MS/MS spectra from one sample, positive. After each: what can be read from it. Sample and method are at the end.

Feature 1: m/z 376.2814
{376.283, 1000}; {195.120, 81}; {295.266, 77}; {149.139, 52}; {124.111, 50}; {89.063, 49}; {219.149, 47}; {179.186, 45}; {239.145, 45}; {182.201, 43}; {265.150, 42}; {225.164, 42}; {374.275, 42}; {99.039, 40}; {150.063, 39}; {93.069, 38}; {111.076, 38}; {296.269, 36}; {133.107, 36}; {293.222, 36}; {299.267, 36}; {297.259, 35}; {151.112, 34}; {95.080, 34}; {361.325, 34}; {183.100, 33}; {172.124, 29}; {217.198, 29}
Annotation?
Best ion formula, uncertain: C23H38NO3+. A better scan would help confirm this. RT = 412 s

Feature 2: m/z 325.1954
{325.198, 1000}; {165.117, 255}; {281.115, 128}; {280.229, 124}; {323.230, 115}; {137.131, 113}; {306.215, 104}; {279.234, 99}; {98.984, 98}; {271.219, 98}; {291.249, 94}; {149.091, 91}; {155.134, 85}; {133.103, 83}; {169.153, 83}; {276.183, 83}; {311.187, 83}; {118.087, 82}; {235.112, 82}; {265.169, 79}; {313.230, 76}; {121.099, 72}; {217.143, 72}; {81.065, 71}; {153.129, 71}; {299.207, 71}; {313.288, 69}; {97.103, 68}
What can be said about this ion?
Best ion formula, uncertain: C16H30NaO5+. This ion alone may not settle the call. RT = 409 s

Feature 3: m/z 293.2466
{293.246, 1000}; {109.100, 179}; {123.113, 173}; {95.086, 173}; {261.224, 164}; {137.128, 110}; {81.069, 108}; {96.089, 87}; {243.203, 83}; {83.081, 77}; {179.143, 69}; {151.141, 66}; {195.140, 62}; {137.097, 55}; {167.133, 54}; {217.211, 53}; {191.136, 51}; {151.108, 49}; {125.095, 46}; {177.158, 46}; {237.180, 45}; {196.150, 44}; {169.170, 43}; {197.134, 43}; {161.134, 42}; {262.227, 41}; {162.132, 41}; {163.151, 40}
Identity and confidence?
Composition C19H33O2+; not identified further. RT = 407 s

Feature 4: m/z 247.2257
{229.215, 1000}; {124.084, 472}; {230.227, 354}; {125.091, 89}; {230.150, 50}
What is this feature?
Best ion formula, uncertain: C14H31O3+. (p = 0.57). RT = 420 s.
Assigned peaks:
  229.215 C14H29O2+ loss of H2O

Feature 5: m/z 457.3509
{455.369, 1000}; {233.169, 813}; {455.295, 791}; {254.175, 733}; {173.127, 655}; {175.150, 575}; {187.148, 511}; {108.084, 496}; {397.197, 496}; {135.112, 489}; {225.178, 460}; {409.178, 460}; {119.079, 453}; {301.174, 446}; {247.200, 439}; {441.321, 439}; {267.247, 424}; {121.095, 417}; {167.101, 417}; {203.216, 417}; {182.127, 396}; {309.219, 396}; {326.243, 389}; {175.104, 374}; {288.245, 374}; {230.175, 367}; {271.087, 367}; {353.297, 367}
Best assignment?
Best ion formula, uncertain: C24H50NaO6+. This ion alone may not settle the call. RT = 417 s

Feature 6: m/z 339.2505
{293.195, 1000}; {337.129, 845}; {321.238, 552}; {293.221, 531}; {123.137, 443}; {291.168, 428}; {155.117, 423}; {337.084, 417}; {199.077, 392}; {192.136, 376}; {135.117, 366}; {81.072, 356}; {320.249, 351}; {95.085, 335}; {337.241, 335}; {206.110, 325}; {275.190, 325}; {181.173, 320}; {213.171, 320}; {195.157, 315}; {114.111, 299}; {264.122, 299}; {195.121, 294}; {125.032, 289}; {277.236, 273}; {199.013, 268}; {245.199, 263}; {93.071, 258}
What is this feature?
Best ion formula, uncertain: C20H35O4+. A better scan would help confirm this. Some main peaks are unassigned, so the spectrum may be mixed. RT = 413 s

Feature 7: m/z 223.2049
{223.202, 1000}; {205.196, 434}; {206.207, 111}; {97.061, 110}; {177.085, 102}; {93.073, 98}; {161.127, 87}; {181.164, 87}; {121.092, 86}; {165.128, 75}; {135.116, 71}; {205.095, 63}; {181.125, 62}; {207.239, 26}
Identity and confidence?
Formula candidates: C15H27O+ (30% of fragment height). If C15H27O+: fragment formulas: 205.196 C15H25+, 165.128 C11H17O+, 135.116 C10H15+. Precursor loses H2O to 205.196. RT = 414 s

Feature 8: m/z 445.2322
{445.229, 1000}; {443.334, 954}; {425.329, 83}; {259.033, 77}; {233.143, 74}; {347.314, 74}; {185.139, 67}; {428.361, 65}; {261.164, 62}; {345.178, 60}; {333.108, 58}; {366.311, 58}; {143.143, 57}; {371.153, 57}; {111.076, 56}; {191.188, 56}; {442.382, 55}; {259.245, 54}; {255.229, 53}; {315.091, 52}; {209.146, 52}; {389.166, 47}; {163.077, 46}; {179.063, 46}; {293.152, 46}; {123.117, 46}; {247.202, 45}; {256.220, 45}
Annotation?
Best ion formula, uncertain: C20H39NaO7P+. A better scan would help confirm this. RT = 411 s

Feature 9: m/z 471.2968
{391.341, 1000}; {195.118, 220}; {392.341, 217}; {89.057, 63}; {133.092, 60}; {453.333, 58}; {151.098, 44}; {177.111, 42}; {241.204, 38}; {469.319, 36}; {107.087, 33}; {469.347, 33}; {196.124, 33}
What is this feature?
Tentatively CCCCCCCCCCCCCCOCCOCCOCCOCCOS(=O)(=O)O or a related isomer (C22H46O8S, [M+H]+). A better scan would help confirm this. (p = 0.66). RT = 412 s.
Structure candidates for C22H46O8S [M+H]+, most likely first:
  CCCCCCCCCCCCCCOCCOCCOCCOCCOS(=O)(=O)O 0.66
  not listed 0.34
Assigned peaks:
  391.341 C22H47O5+ loss of SO3
  195.118 C15H15+
  177.111 C8H17O4+

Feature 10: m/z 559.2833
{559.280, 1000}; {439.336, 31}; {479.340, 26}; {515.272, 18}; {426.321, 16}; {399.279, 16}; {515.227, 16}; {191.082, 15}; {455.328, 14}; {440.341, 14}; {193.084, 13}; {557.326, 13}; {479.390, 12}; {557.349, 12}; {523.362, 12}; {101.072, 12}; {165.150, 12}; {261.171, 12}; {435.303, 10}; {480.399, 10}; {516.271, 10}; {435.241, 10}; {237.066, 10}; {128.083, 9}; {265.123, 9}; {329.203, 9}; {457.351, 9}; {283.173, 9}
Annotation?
By mass alone: 101.072 C4H9N2O+. RT = 414 s

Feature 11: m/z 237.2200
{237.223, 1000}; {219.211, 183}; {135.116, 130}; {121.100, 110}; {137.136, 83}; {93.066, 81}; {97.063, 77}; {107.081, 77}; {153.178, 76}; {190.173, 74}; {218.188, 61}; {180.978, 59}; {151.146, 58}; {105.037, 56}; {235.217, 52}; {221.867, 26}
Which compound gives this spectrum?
Formula candidates: C16H29O+ (34% of fragment height). If C16H29O+: assigned ions: 219.211 C16H27+, 135.116 C10H15+, 121.100 C9H13+. RT = 407 s

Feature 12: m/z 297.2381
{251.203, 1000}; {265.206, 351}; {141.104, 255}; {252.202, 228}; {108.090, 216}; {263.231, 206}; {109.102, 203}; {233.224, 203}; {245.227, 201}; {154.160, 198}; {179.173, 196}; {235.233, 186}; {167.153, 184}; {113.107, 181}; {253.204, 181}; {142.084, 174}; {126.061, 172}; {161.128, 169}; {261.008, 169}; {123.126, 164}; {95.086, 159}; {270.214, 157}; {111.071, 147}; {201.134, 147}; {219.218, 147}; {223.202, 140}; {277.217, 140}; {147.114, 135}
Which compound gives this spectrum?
Precursor loses CH2O2 + H2O to 233.224. By mass alone: 113.107 C6H13N2+, 95.086 C7H11+. RT = 419 s

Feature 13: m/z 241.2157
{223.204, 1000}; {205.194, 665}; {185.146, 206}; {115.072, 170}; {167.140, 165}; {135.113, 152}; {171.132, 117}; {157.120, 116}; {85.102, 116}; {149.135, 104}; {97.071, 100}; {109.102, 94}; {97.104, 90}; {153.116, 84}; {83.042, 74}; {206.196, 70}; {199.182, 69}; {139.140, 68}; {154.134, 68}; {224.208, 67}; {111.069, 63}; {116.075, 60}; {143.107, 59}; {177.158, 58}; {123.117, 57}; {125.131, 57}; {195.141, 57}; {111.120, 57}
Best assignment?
Likely formula C15H28O2 ([M+H]+, ion C15H29O2+). (p = 0.80). RT = 411 s.
Assigned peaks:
  223.204 C15H27O+ loss of H2O
  205.194 C15H25+ loss of 2 H2O
  143.107 C8H15O2+ loss of C7H14
  125.131 C9H17+
  123.117 C9H15+
  85.102 C6H13+

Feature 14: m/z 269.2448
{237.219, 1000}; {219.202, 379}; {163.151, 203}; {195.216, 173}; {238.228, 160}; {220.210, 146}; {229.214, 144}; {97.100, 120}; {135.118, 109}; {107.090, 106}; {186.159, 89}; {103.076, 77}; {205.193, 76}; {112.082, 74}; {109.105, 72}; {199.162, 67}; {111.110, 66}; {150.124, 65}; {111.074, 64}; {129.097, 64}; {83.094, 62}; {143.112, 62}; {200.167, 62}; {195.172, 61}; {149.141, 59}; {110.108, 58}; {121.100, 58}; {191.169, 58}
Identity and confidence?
Precursor loses CH4O to 237.219. By mass alone: 97.100 C7H13+. RT = 412 s

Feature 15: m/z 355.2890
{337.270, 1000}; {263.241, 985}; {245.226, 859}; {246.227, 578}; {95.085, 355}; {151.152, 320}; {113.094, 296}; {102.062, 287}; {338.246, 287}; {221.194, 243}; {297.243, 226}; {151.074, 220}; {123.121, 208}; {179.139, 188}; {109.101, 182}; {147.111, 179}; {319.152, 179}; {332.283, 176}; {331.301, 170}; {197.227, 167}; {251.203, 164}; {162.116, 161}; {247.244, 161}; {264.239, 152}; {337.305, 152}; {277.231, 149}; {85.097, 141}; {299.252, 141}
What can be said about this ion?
By mass alone: 109.101 C8H13+, 95.085 C7H11+. RT = 417 s

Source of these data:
Species: Homo sapiens
MS platform: maXis
Preparation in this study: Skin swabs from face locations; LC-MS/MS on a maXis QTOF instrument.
Material: facial skin swab
Time: day 1, 4 hours after first use
Treatment: Colgate facial cleanser
Study: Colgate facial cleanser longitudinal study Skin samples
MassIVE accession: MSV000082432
